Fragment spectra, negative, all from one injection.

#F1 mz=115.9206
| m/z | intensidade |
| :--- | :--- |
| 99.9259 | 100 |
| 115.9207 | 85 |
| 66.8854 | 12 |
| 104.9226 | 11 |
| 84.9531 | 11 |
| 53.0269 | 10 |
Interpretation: Likely inorganic or metal-containing ion. (p = 0.65). RT = 10.2 min Energy setting: 57.

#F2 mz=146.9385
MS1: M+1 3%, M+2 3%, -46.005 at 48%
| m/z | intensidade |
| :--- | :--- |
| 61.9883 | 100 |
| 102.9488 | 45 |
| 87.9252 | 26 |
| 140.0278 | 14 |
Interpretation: Likely inorganic or metal-containing ion. (p = 0.80). RT = 10.3 min Energy setting: 57.

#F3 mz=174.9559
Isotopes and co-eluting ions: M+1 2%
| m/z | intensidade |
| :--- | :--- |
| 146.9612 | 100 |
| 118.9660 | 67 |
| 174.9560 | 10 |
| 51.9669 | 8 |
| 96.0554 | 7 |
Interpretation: Likely inorganic or metal-containing ion. (p = 0.65). RT = 10.2 min Energy setting: 57.

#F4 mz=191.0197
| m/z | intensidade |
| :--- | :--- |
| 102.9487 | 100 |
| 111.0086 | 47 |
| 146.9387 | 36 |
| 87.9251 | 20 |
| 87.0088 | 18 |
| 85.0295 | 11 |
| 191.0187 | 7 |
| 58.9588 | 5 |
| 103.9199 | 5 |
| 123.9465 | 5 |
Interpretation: Composition C6H7O7-; not identified further. Much of the strong signal is not assigned to this ion. The spectrum may be mixed. RT = 10.4 min Energy setting: 57.

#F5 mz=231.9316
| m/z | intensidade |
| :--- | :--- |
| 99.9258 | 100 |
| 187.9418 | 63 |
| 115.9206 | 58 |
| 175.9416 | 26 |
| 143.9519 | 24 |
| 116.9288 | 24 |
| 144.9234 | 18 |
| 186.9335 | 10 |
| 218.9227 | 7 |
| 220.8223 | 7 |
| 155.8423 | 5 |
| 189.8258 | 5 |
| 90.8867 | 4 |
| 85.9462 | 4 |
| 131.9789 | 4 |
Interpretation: Likely inorganic or metal-containing ion. (p = 0.80). RT = 10.2 min Energy setting: 57.

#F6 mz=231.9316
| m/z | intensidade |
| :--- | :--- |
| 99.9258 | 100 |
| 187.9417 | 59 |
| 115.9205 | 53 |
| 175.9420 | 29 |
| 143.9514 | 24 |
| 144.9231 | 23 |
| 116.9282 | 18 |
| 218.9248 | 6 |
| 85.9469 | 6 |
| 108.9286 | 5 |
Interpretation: Likely inorganic or metal-containing ion. (p = 0.80). RT = 10.3 min Energy setting: 57.

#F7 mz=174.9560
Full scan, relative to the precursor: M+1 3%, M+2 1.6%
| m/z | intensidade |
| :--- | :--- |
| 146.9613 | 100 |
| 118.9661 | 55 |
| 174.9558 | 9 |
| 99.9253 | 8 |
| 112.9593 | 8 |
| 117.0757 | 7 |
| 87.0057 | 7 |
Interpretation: Likely calcium adduct ion: CaC3H3O6-. (p = 0.89). RT = 10.3 min Energy setting: 57.

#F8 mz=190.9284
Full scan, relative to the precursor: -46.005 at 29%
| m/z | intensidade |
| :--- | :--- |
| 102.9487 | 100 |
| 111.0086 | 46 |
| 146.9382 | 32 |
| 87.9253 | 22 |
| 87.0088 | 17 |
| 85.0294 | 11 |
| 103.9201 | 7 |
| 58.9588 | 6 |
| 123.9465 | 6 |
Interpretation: Likely inorganic or metal-containing ion. (p = 0.80). RT = 10.2 min Energy setting: 57.

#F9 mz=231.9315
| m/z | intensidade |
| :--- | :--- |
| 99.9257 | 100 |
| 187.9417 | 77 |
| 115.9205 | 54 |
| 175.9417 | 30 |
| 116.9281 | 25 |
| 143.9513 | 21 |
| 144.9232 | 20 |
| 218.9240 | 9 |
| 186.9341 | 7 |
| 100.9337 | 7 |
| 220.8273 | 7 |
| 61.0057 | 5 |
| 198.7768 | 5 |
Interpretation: Likely inorganic or metal-containing ion. (p = 0.80). RT = 10.2 min Energy setting: 57.

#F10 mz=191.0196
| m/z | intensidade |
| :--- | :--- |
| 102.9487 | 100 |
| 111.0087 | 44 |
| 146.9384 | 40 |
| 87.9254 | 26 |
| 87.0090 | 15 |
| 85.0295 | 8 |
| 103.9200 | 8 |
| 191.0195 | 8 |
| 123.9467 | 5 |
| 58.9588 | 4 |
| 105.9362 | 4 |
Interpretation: Composition C6H7O7-; not identified further. Much of the strong signal is not assigned to this ion. The spectrum may be mixed. RT = 10.2 min Energy setting: 57.

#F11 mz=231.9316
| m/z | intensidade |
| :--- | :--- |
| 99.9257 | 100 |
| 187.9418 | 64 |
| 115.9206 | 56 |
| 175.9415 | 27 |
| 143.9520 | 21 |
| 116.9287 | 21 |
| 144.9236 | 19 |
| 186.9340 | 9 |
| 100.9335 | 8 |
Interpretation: Likely inorganic or metal-containing ion. (p = 0.80). RT = 10.1 min Energy setting: 57.

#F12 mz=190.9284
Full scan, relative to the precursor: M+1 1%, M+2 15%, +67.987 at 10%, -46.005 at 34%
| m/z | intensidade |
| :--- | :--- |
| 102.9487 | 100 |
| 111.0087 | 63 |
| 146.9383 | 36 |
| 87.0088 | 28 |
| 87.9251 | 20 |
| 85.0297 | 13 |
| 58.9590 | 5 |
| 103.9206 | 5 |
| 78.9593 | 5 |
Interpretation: Likely inorganic or metal-containing ion. (p = 0.80). RT = 10.1 min Energy setting: 57.

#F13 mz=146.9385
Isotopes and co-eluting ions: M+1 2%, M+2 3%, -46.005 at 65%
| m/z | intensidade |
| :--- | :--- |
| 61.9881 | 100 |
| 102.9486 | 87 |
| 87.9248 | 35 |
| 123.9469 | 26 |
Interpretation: Likely inorganic or metal-containing ion. (p = 0.80). RT = 10.3 min Energy setting: 57.

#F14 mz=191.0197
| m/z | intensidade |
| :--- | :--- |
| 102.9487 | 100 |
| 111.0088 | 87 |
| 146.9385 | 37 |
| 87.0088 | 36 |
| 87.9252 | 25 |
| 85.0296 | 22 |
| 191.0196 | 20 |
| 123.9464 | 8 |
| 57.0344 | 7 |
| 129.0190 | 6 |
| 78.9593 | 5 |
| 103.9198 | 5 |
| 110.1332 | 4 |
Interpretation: [M-H]- of C6H8O7, probably Citric acid, O=C(O)CC(O)(CC(=O)O)C(=O)O. The spectrum may be mixed. RT = 10.1 min Energy setting: 57.

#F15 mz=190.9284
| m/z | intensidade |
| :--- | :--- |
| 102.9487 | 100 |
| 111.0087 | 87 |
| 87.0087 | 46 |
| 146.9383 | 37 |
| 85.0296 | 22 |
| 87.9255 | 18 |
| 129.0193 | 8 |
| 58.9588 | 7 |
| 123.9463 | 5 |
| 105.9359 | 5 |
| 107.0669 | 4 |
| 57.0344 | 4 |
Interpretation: Likely inorganic or metal-containing ion. (p = 0.80) The spectrum may be mixed. RT = 10.1 min Energy setting: 57.

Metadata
Acquired on: Thermo Q Exactive HF hybrid Orbitrap
Run type: blank
Dataset: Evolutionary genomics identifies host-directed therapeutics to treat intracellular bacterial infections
